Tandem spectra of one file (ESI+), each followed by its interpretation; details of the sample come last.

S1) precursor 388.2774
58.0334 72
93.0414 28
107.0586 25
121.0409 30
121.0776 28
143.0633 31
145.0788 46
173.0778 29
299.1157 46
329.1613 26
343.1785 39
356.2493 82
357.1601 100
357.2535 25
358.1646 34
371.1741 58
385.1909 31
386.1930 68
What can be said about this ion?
Neutral losses: CH4O to 356.2493. RT 204 s.

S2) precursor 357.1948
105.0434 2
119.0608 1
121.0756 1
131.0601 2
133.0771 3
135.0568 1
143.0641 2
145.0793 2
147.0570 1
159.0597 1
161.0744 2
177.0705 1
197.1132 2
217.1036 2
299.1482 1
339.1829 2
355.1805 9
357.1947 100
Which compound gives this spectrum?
Neutral losses: H2O to 339.1829. Fragments with one fitting formula: 119.0608 C7H7N2+. RT 205 s.

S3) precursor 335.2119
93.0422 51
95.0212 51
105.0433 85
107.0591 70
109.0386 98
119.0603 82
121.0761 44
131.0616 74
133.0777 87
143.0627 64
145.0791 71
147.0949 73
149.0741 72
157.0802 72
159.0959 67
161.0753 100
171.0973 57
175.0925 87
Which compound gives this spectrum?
Fragments with one fitting formula: 119.0603 C7H7N2+. RT 215 s.

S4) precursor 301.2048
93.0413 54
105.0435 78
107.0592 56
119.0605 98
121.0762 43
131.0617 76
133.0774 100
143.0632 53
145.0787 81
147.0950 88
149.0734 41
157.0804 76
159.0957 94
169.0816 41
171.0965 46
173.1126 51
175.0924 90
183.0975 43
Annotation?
Unknown. RT 219 s.

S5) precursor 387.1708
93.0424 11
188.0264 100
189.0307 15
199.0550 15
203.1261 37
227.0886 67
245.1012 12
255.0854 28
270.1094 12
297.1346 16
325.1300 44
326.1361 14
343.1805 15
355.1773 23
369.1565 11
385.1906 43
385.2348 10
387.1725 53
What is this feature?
Neutral losses: CO2 to 343.1805. RT 222 s.

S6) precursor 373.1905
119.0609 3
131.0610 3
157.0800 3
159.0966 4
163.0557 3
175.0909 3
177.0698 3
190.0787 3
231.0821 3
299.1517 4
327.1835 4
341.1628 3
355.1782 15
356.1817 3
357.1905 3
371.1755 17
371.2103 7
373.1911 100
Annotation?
Neutral losses: H2O to 355.1782, CH4O to 341.1628, CH2O2 to 327.1835. Fragments with one fitting formula: 119.0609 C7H7N2+. RT 223 s.

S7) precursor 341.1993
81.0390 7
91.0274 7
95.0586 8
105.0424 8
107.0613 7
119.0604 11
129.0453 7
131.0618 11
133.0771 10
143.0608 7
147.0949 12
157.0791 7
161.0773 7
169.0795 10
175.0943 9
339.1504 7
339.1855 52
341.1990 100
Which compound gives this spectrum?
Fragments with one fitting formula: 143.0608 C9H7N2+, 129.0453 C8H5N2+, 119.0604 C7H7N2+. RT 236 s.

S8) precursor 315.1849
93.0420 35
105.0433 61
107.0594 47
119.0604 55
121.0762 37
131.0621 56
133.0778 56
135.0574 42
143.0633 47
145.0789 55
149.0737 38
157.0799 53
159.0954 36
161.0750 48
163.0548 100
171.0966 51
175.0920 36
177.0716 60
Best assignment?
Fragments with one fitting formula: 119.0604 C7H7N2+. RT 236 s.

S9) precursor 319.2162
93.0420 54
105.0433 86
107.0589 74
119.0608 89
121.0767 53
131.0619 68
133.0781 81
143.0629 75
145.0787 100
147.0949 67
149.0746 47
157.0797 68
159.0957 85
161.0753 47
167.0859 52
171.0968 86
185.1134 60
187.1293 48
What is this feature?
Fragments with one fitting formula: 167.0859 C13H11+, 119.0608 C7H7N2+. RT 241 s.

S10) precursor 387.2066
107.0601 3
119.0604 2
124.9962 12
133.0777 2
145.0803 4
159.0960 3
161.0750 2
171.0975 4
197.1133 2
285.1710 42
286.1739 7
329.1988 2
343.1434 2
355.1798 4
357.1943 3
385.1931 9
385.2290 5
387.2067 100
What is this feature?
Neutral losses: CH4O to 355.1798. Fragments with one fitting formula: 119.0604 C7H7N2+, 107.0601 C6H7N2+. RT 243 s.

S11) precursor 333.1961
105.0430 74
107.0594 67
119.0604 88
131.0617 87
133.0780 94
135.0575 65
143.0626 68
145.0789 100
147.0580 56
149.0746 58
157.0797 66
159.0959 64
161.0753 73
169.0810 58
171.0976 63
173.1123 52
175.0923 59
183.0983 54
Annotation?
Fragments with one fitting formula: 119.0604 C7H7N2+. RT 250 s.

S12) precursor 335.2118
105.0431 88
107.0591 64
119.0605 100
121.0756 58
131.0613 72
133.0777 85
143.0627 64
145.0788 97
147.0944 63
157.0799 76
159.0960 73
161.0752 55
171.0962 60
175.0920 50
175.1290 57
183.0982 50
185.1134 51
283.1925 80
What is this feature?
Fragments with one fitting formula: 119.0605 C7H7N2+. RT 254 s.

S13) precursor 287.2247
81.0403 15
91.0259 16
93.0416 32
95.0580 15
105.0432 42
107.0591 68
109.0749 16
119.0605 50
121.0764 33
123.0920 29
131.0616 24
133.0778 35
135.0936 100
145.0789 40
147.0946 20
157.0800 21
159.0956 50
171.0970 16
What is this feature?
Fragments with one fitting formula: 123.0920 C7H11N2+, 119.0605 C7H7N2+. RT 259 s.

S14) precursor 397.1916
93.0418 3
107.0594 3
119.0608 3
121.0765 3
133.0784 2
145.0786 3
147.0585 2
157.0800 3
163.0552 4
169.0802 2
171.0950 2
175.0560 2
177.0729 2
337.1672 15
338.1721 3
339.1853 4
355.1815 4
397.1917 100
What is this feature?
Neutral losses: C2H2O to 355.1815. Fragments with one fitting formula: 119.0608 C7H7N2+. RT 264 s.

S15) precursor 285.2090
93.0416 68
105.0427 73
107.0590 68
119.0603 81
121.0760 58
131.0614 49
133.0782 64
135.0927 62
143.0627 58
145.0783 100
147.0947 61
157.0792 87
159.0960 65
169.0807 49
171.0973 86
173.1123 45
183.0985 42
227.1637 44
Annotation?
Fragments with one fitting formula: 119.0603 C7H7N2+. RT 266 s.

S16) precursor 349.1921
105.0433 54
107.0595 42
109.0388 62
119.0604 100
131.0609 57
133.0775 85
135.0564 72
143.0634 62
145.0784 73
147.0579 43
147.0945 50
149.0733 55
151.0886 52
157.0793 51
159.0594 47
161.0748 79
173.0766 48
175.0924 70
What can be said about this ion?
Fragments with one fitting formula: 119.0604 C7H7N2+. RT 268 s.

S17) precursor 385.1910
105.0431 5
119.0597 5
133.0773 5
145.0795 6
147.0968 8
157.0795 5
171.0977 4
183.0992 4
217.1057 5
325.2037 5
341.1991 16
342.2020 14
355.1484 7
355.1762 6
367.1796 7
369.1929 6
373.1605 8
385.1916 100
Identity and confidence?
Neutral losses: H2O to 367.1796. RT 271 s.

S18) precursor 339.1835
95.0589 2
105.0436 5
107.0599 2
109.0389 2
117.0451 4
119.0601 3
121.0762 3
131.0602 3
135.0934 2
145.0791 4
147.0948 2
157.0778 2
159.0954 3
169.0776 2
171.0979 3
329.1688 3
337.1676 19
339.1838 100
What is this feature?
Fragments with one fitting formula: 119.0601 C7H7N2+, 117.0451 C7H5N2+, 107.0599 C6H7N2+. RT 279 s.

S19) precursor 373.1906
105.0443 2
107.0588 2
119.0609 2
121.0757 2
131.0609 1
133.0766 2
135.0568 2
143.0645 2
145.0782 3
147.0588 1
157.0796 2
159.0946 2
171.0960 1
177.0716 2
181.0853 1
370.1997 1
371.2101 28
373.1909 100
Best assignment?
Fragments with one fitting formula: 119.0609 C7H7N2+, 105.0443 C6H5N2+. RT 282 s.

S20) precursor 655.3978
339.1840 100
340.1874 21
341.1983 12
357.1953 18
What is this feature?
The ion is C40H56NaO6+. Some main peaks are unassigned, so the spectrum may be mixed. RT 287 s.

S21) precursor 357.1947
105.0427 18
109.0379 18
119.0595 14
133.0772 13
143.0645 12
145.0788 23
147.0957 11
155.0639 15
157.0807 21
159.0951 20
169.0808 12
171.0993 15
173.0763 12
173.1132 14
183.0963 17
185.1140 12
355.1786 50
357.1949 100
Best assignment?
Unassigned. RT 293 s.

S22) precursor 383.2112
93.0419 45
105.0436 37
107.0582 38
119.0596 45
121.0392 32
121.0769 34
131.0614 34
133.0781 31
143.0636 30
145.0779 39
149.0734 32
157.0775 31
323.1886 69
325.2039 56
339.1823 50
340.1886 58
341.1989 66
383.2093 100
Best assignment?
Neutral losses: C2H2O to 341.1989, C2H4O2 to 323.1886. RT 294 s.

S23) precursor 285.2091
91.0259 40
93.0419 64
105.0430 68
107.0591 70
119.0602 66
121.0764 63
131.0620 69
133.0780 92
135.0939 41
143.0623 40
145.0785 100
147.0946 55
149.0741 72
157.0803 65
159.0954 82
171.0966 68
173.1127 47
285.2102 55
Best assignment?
Fragments with one fitting formula: 119.0602 C7H7N2+. RT 296 s.

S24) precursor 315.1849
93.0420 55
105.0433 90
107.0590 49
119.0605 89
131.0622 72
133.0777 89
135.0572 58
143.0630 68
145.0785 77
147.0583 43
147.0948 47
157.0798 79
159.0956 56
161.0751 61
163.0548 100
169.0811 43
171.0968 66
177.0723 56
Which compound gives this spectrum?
Fragments with one fitting formula: 163.0548 C13H7+, 119.0605 C7H7N2+. RT 301 s.

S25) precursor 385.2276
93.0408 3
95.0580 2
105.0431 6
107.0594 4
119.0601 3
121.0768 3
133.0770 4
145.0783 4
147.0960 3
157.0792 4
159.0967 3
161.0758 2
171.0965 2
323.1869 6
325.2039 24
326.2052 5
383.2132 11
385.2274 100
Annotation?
Fragments with one fitting formula: 119.0601 C7H7N2+. RT 302 s.

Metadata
Source: Sarcophyton glaucum
Acquired on: maXis
This injection: material: soft coral, dried; extract: dichloromethane-methanol (1:1); method: C18 reverse phase, ESI positive, maXis; setting: marine, 5-30 m depth
Project: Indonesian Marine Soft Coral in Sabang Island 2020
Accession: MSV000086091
